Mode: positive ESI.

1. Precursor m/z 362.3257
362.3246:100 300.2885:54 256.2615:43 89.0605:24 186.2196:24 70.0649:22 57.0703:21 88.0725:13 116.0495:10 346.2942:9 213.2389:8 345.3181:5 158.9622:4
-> Ion formula probably C20H44NO4+. Estimated probability 0.79. RT = 14.0 min.
Candidates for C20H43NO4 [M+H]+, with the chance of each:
- 38% CCCCCCCCCCCCN(CCOCCO)CCOCCO
- 62% something else
Fragment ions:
- 362.3246 C20H44NO4+ (precursor)
- 346.2942 C19H40NO4+ (CH4 lost)
- 300.2885 C18H38NO2+ (C2H6O2 lost)
- 70.0649 C4H8N+
- 57.0703 C4H9+

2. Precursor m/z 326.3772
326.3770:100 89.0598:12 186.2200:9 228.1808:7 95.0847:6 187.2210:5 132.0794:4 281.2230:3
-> Ion formula probably C22H48N+. RT = 14.0 min

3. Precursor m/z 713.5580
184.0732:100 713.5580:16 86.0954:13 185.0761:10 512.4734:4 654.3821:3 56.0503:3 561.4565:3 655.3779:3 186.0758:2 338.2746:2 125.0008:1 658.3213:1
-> Ion formula probably C40H78N2O6P+. A better scan would help confirm this. Estimated probability 0.79. RT = 14.4 min.
Fragment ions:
- 713.5580 C40H78N2O6P+ (precursor)
- 86.0954 C5H12N+

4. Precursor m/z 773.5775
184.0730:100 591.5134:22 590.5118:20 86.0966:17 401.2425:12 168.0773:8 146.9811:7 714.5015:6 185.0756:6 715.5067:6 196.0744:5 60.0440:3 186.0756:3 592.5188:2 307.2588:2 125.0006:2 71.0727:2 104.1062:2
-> Ion formula probably C40H83N2NaO8P+. A better scan would help confirm this. Estimated probability 0.78. RT = 14.5 min.
Fragment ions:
- 714.5015 C37H74NNaO8P+ (C3H9N lost)
- 146.9811 C2H5NaO4P+
- 86.0966 C5H12N+

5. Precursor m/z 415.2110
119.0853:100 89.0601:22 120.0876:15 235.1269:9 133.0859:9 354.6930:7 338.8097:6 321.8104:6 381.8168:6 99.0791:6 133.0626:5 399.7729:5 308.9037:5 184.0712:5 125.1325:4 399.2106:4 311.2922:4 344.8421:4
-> C24H31O6+; most likely C24H30O6 as [M+H]+. No structure assigned. Estimated probability 0.71. RT = 15.0 min.
Fragment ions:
- 125.1325 C9H17+
- 119.0853 C9H11+

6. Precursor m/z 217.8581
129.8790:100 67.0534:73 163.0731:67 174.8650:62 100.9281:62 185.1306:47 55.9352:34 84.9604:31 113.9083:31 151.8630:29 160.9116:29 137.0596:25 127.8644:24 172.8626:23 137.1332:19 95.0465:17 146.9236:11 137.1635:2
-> Reads as inorganic or metal-containing ion. Estimated probability 0.65. RT = 15.2 min

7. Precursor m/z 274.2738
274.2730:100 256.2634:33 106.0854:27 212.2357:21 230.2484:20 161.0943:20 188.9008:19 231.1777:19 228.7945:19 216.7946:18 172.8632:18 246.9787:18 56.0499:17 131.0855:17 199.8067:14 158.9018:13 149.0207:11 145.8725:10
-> C16H36NO2+; most likely C16H35NO2 as [M+H]+. No structure assigned. RT = 15.2 min

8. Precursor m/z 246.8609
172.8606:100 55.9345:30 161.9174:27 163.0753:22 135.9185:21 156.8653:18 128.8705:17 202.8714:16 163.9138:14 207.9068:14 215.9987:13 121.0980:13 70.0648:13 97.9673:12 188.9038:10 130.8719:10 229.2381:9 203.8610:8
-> Reads as inorganic or metal-containing ion. Estimated probability 0.65. RT = 15.3 min

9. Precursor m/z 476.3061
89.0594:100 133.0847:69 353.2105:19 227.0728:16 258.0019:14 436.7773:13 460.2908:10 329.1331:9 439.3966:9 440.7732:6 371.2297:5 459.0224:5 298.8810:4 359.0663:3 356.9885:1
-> Likely decaethylene glycol, OCCOCCOCCOCCOCCOCCOCCOCCOCCOCCO (C20H42O11, [M+NH4]+). RT = 15.3 min

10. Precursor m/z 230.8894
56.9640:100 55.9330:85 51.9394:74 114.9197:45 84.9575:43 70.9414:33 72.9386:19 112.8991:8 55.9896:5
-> Reads as inorganic or metal-containing ion. Estimated probability 0.80. RT = 15.3 min

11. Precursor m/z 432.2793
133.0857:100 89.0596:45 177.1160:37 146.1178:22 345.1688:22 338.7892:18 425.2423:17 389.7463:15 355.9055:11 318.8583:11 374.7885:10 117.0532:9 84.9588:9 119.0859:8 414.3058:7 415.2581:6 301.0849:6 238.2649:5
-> Ion formula probably C18H42NO10+. A better scan would help confirm this. Estimated probability 0.69. RT = 15.4 min.
Fragment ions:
- 133.0857 C6H13O3+
- 119.0859 C9H11+
- 89.0596 C4H9O2+

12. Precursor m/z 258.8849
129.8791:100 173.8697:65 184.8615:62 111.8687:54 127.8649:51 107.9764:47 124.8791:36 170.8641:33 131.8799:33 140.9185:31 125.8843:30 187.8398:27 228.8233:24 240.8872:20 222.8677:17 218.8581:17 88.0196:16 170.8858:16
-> Reads as inorganic or metal-containing ion. Estimated probability 0.65. RT = 15.4 min

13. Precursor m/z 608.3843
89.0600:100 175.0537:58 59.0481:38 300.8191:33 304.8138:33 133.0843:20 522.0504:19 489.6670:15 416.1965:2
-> Likely HO-PEG13-OH, OCCOCCOCCOCCOCCOCCOCCOCCOCCOCCOCCOCCOCCO (C26H54O14, [M+NH4]+). RT = 15.4 min

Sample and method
Organism or sample type: Tunicata
MS platform: 6545 Q-TOF LC/MS
Preparation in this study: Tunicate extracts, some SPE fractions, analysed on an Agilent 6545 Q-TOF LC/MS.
Method: Agilent 6545 Q-TOF LC/MS
Material: tunicate
Title: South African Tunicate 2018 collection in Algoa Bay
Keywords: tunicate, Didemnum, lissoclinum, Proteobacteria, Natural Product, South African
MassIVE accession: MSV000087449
